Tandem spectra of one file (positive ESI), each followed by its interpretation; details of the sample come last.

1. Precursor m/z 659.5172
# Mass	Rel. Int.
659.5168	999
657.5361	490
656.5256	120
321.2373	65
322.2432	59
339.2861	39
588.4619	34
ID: Tentative composition C39H72NaO6+. This scan alone may not settle the call. Observed at 11.4 min.

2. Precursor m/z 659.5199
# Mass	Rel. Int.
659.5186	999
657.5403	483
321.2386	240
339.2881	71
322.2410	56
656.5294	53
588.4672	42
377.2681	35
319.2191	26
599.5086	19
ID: Tentative composition C39H72NaO6+. This scan alone may not settle the call. Observed at 11.4 min.

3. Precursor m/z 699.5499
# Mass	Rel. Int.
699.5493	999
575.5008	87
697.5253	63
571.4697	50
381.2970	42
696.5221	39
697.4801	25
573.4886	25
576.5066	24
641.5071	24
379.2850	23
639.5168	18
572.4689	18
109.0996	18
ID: Likely inorganic or metal-containing ion. This scan alone may not settle the call. Estimated probability 0.78. Observed at 11.5 min.

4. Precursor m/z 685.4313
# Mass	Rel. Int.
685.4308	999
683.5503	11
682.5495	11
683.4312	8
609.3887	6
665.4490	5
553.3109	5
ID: Ion formula C42H63NaO4P+; adduct and structure open. This ion alone may not settle the call. Observed at 11.8 min.

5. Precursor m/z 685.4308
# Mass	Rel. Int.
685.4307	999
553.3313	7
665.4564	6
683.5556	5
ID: Tentative composition C42H63NaO4P+. This ion alone may not settle the call. Observed at 11.8 min.

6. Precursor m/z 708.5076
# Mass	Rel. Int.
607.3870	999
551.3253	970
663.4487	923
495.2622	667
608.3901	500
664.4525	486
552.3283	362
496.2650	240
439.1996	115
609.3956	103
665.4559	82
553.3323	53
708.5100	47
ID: Neutral losses: C2H7N to 663.4487. Formula candidates: C40H70NO9+ (score 0.09, explains 96%). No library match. Observed at 11.8 min.

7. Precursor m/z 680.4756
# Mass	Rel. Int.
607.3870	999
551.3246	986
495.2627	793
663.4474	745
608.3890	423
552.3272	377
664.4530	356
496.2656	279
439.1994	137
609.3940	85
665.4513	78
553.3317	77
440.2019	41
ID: Tentative composition C42H67NO4P+. Likely class: Organic phosphoric acids and derivatives. Estimated probability 0.74. Observed at 11.8 min.
Assigned peaks: 663.4474 = C42H64O4P+ (NH3 lost); 607.3870 = C38H56O4P+ (C4H11N lost); 551.3246 = C34H48O4P+; 495.2627 = C30H40O4P+; 439.1994 = C26H32O4P+

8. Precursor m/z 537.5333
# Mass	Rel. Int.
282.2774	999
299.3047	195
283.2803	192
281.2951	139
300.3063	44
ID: Tentatively N-[2-(hexadecanoylamino)ethyl]hexadecanamide, CCCCCCCCCCCCCCCC(=O)NCCNC(=O)CCCCCCCCCCCCCCC or a related isomer (C34H68N2O2, [M+H]+). Estimated probability 0.68. Observed at 12.0 min.
Possible structures for C34H68N2O2 [M+H]+ (probability): N-[2-(hexadecanoylamino)ethyl]hexadecanamide, CCCCCCCCCCCCCCCC(=O)NCCNC(=O)CCCCCCCCCCCCCCC, p=0.68; not listed, p=0.32
Assigned peaks: 299.3047 = C18H39N2O+; 282.2774 = C18H36NO+; 281.2951 = C18H37N2+

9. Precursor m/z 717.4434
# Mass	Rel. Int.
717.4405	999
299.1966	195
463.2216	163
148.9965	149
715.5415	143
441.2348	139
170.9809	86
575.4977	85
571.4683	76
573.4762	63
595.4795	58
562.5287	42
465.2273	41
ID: C39H67NaO8P+; most likely C39H67O8P as [M+Na]+. No structure assigned. Likely class: Glycerophospholipids. This scan alone may not settle the call. Estimated probability 0.79. Observed at 12.4 min.
Assigned peaks: 717.4405 = C39H67NaO8P+ (precursor); 575.4977 = C37H67O4+; 170.9809 = C4H5NaO4P+; 148.9965 = C2H7NaO4P+

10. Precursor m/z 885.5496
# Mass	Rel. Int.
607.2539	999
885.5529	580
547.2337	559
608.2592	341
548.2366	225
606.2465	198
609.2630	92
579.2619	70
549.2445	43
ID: C55H73N4O6+; most likely C55H72N4O6 as [M+H]+. No structure assigned. Estimated probability 0.90. Observed at 12.9 min.
Possible structures for C55H72N4O6 [M+H]+ (probability): C=CC1=C(C)C2=NC1=CC1=NC(=C(CC)C1=CO)C=c1[nH]c3c(c1C)C(=O)C(C(=O)OC)C=3C1=NC(=C2)C(C)C1CCC(=O)OCC=C(C)CCCC(C)CCCC(C)CCCC(C)C, p=0.30; C=CC1=C(C)C2=NC1=CC1=NC(=CC3=NC4=C(C5=NC(=C2)C(C)C5CCC(=O)OCC=C(C)CCCC(C)CCCC(C)CCCC(C)C)C(O)(C(=O)OC)C(=O)C4=C3C)C(CC)=C1C, p=0.07; C=CC1=C2C=C3N=C(C=c4[nH]c5c(c4C)C(=O)C(C(=O)OC)C=5C4=NC(=CC(=N2)C1=CO)C(C)C4CCC(=O)OCC=C(C)CCCC(C)CCCC(C)CCCC(C)C)C(CC)=C3C, p=0.04; not listed, p=0.59
Assigned peaks: 885.5529 = C55H73N4O6+ (precursor); 607.2539 = C35H35N4O6+; 579.2619 = C34H35N4O5+; 547.2337 = C33H31N4O4+

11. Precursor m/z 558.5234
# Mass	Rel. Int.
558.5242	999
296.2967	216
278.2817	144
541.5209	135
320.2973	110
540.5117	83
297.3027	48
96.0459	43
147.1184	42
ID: Tentatively the lipid Cer 37:3;O2 (C37H69NO3, [M+H-H2O]+). Estimated probability 0.61. Observed at 13.0 min.
Assigned peaks: 558.5242 = C37H68NO2+ (precursor); 540.5117 = C37H66NO+ (H2O lost); 320.2973 = C21H38NO+; 296.2967 = C19H38NO+; 278.2817 = C19H36N+; 147.1184 = C11H15+; 96.0459 = C5H6NO+

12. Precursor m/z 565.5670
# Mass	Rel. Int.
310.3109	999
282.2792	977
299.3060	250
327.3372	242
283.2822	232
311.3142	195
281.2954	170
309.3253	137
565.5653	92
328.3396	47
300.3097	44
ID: Tentatively N-[2-(hexadecanoylamino)ethyl]octadecanamide, CCCCCCCCCCCCCCCCCC(=O)NCCNC(=O)CCCCCCCCCCCCCCC or a related isomer (C36H72N2O2, [M+H]+). Likely class: Fatty Acyls. Estimated probability 0.64. Observed at 13.1 min.
Possible structures for C36H72N2O2 [M+H]+ (probability): N-[2-(hexadecanoylamino)ethyl]octadecanamide, CCCCCCCCCCCCCCCCCC(=O)NCCNC(=O)CCCCCCCCCCCCCCC, p=0.64; not listed, p=0.36
Assigned peaks: 565.5653 = C36H73N2O2+ (precursor); 327.3372 = C20H43N2O+; 310.3109 = C20H40NO+; 309.3253 = C20H41N2+; 299.3060 = C18H39N2O+; 282.2792 = C18H36NO+; 281.2954 = C18H37N2+

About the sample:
Source given for the study: food metagenome
Instrument: maXis
Study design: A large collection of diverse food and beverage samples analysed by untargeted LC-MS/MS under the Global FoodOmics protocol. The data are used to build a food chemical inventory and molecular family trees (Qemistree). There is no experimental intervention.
Material: avocado
Method: dilution 1x
Project: GFOP - subsets - Qemistree
